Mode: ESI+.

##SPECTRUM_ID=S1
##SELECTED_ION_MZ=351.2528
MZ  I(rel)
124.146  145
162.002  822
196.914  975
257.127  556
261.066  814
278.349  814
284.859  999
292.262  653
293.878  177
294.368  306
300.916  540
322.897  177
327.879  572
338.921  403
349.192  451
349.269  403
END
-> Best ion formula, uncertain: C19H36NaO4+. This ion alone may not settle the call. Retention time: 407 s.

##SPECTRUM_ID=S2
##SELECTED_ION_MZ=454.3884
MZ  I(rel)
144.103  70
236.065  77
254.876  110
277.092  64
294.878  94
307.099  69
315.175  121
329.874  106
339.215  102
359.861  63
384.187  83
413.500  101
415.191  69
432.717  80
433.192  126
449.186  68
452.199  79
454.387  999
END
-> Best ion formula, uncertain: C25H53NNaO4+. This ion alone may not settle the call. Retention time: 407 s.

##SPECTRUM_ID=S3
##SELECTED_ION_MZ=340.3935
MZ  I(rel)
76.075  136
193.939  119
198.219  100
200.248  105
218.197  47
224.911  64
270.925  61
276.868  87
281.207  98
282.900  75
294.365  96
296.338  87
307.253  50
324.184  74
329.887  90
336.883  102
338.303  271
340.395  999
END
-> Best ion formula, uncertain: C23H50N+. A better scan would help confirm this. Retention time: 410 s.

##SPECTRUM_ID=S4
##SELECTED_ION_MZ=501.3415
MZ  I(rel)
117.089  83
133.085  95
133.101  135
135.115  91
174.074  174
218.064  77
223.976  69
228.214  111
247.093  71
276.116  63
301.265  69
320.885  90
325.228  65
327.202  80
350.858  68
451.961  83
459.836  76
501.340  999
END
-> Ion formula C25H50NaO8+; adduct and structure open. This ion alone may not settle the call. Retention time: 411 s.

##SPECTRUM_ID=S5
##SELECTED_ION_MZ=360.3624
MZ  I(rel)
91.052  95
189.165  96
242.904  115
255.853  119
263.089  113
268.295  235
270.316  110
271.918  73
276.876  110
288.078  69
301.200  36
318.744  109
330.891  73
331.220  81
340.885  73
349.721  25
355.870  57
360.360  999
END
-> Best ion formula, uncertain: C25H46N+. Retention time: 414 s.

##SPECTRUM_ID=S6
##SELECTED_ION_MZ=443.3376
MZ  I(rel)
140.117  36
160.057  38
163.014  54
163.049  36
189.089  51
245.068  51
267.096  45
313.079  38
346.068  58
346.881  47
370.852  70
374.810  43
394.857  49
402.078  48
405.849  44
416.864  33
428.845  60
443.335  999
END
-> Ion formula C23H48NaO6+; adduct and structure open. This ion alone may not settle the call. Retention time: 415 s.

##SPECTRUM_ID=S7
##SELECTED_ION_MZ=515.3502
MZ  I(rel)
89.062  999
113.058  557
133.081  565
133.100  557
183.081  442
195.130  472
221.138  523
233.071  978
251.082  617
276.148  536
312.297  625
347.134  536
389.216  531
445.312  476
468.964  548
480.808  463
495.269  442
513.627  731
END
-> Best ion formula, uncertain: C26H52NaO8+. This ion alone may not settle the call. Retention time: 426 s.

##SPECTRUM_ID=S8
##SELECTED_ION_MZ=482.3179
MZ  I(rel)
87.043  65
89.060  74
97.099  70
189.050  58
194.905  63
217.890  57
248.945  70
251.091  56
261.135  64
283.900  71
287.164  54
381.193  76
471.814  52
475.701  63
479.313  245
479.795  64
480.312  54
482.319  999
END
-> Not annotated. Retention time: 427 s.

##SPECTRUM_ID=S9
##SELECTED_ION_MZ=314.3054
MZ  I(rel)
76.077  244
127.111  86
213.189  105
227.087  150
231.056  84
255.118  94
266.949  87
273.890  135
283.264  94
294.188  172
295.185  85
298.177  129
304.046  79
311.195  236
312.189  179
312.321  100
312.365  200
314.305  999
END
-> Best ion formula, uncertain: C19H40NO2+. Retention time: 431 s.

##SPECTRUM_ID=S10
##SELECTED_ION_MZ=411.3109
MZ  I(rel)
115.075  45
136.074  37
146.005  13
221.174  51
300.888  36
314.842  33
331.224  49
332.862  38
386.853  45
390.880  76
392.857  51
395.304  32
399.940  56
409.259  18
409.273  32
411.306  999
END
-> Best ion formula, uncertain: C24H43O5+. A better scan would help confirm this. Retention time: 460 s.

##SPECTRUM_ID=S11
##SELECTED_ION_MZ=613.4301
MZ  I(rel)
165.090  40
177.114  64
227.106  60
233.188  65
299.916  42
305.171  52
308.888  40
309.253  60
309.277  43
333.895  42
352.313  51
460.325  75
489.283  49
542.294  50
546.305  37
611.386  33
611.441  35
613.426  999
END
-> Best ion formula, uncertain: C32H62NaO9+. This ion alone may not settle the call. Retention time: 465 s.

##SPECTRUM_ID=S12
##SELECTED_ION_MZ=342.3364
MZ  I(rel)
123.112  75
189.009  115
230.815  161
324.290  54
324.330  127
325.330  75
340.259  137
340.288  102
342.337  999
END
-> Best ion formula, uncertain: C21H44NO2+. Retention time: 469 s.

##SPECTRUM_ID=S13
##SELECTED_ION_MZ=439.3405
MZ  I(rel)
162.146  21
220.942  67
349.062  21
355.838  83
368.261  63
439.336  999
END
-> Best ion formula, uncertain: C24H48NaO5+. This ion alone may not settle the call. Retention time: 494 s.

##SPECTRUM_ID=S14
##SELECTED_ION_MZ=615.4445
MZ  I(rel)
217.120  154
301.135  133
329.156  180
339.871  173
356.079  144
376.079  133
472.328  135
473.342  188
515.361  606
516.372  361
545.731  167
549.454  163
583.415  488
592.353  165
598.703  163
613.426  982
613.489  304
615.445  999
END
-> Best ion formula, uncertain: C32H64NaO9+. This ion alone may not settle the call. Retention time: 496 s.

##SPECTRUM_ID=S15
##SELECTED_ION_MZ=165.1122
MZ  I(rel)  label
83.058  227
124.085  434  C6H10N3+
165.115  999  C8H13N4+ (precursor)
END
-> Best ion formula, uncertain: C8H13N4+. A better scan would help confirm this. Retention time: 523 s.

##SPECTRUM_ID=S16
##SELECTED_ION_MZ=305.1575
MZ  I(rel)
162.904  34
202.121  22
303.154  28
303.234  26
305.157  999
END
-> Ion formula C12H26NaO7+; adduct and structure open. This ion alone may not settle the call. Retention time: 537 s.

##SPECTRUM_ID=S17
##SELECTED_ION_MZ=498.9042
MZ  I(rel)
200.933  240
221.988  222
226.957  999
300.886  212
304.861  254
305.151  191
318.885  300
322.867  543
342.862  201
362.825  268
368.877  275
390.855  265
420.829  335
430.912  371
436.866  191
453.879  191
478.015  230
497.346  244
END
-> Likely inorganic or metal-containing ion. A better scan would help confirm this. Retention time: 594 s.

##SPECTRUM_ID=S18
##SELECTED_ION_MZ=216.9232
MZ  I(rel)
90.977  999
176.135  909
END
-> Reads as salt cluster ion (C2H2O4ClNa4+). A better scan would help confirm this. Retention time: 595 s.

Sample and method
Species: Homo sapiens
Instrument: maXis
Clinical group: healthy
Material: facial skin swab
Method: C18 reverse phase, ESI positive, maXis
Extract: ethanol-water 1:1
Dataset: Shiseido skin samples
Keywords: skin, beauty products
Repository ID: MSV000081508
